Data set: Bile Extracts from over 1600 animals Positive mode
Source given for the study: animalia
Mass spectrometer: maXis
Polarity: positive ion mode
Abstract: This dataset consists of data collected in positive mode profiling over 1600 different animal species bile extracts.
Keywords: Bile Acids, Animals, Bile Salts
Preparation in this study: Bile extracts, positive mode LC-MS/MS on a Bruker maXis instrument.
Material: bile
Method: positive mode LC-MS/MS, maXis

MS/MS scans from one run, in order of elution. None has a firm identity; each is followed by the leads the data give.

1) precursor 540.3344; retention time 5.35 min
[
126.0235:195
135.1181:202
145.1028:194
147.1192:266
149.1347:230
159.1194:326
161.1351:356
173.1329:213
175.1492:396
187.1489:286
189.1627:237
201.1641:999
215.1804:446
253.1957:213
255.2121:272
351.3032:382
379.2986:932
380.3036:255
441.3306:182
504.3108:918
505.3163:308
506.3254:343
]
Tentative composition C29H50NO6S+. Likely class: Steroids and steroid derivatives. A better scan would help confirm this.
Possible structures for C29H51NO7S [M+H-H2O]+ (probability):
CC(CCCC(C)C1CCC2C3C(O)CC4CC(O)CCC4(C)C3CC(O)C12C)C(=O)NCCS(=O)(=O)O 0.24
something else 0.76

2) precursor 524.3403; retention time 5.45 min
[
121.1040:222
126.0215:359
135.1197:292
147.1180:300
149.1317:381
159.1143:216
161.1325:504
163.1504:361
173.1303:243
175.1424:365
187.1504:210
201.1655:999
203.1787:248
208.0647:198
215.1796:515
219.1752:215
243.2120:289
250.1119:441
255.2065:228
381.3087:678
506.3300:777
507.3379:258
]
Mass differences fit H2O to 506.3300. Assigned ions: 506.3300 C29H48NO4S+, 201.1655 C15H21+. Tentatively 3alpha,7alpha-dihydroxy-5beta-cholestan-26-oyl taurine, CC(CCCC(C)C1CCC2C3C(O)CC4CC(O)CCC4(C)C3CCC12C)C(=O)NCCS(=O)(=O)O or a related isomer (C29H51NO6S, [M+H-H2O]+). Likely class: Steroids and steroid derivatives.
Possible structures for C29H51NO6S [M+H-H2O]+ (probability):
3alpha,7alpha-dihydroxy-5beta-cholestan-26-oyl taurine, CC(CCCC(C)C1CCC2C3C(O)CC4CC(O)CCC4(C)C3CCC12C)C(=O)NCCS(=O)(=O)O 0.41
something else 0.59

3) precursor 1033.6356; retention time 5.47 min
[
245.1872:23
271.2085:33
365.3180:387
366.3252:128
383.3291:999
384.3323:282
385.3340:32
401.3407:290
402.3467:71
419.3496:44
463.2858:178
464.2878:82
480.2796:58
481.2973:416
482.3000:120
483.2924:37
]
Assigned ions: 419.3496 C27H47O3+, 401.3407 C27H45O2+, 383.3291 C27H43O+, 365.3180 C27H41+. Tentative composition C54H97O14S2+.

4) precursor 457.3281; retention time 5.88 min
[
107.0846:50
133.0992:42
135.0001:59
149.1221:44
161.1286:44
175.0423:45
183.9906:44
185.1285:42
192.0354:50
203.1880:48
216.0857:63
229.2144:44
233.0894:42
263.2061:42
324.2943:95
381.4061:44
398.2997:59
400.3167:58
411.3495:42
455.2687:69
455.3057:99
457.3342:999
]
Tentative composition C29H45O4+. A better scan would help confirm this.

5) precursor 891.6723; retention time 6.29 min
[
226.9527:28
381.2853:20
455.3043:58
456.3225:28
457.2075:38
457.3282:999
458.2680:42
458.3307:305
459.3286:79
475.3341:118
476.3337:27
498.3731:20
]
Tentative composition C54H92NaO8+. Likely class: Steroids and steroid derivatives.

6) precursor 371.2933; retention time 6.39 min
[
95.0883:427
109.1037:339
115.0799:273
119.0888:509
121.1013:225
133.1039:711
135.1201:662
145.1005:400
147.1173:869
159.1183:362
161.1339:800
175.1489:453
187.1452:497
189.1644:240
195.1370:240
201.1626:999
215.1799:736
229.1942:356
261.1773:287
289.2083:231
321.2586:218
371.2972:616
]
[M+H-2H2O]+ of C25H42O4; probably Methyl Deoxycholate, COC(=O)CCC(C)C1CCC2C3CCC4CC(O)CCC4(C)C3CC(O)C12C or a near isomer. Likely class: Steroids and steroid derivatives.
Possible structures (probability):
Methyl Deoxycholate, COC(=O)CCC(C)C1CCC2C3CCC4CC(O)CCC4(C)C3CC(O)C12C as [M+H-2H2O]+ 0.46
COC(=O)CCC(C)C1CCC2C3C(O)CC4CC(O)CCC4(C)C3CCC12C as [M+H-2H2O]+ 0.06
COC(=O)CCC(C)C1CCC2C3CCC4C=CCCC4(C)C3CC(O)C12C as [M+H-H2O]+ 0.05
COC(=O)CCC(C)C1CCC2C3CCC4CC(O)CCC4(C)C3C(O)CC12C as [M+H-2H2O]+ 0.05
CC(CCC(=O)O)C1(C)CCC2C3C(O)CC4CC(O)CCC4(C)C3CCC21C as [M+H-2H2O]+ 0.03
something else 0.35

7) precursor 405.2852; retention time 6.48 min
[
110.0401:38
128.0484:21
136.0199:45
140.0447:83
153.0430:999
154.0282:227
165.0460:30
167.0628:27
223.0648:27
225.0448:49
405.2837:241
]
Fragments with one fitting formula: 140.0447 C5H6N3O2+. Formula candidates: C22H37N4O3+, score 0.19. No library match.

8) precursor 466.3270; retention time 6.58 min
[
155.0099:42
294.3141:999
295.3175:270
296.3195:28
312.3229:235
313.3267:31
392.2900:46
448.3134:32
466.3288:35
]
Composition C23H49NO6P+; not identified further. A better scan would help confirm this.

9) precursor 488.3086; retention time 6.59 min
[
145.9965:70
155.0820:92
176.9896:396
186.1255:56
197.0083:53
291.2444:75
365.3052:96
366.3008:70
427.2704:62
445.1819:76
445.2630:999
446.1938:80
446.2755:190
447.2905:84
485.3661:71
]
Main product ions: 447.2905 C23H44O6P+, 365.3052 C21H42NaO3+. Composition C23H48NNaO6P+; not identified further. Much of the strong signal is not assigned to this ion.

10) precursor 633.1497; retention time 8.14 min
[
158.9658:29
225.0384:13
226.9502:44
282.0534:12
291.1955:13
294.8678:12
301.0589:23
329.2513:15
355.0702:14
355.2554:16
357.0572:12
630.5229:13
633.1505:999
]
Reads as siloxane background ion. A better scan would help confirm this.

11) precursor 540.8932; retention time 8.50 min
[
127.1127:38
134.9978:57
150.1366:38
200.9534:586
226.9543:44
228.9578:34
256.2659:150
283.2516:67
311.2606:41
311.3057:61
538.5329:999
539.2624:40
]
Reads as inorganic or metal-containing ion.

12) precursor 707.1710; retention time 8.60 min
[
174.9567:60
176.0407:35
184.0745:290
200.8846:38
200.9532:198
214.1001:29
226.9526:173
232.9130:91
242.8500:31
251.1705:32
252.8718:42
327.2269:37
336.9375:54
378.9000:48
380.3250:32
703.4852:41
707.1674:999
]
Reads as siloxane background ion. A better scan would help confirm this.

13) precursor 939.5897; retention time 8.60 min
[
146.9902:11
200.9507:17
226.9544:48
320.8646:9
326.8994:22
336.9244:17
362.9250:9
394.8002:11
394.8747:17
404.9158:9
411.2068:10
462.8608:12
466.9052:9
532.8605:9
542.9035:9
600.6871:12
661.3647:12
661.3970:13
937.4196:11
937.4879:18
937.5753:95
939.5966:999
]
Tentative composition C51H88O13P+. A better scan would help confirm this.

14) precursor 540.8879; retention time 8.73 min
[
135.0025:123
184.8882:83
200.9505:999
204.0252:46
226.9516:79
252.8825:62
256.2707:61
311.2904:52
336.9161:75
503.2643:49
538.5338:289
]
Reads as inorganic or metal-containing ion.

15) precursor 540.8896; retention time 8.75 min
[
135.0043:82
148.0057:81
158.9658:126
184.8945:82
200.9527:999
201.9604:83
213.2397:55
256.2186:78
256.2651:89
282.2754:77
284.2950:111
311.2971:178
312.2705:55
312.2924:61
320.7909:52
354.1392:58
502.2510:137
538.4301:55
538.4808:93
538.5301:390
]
Reads as inorganic or metal-containing ion. A better scan would help confirm this.
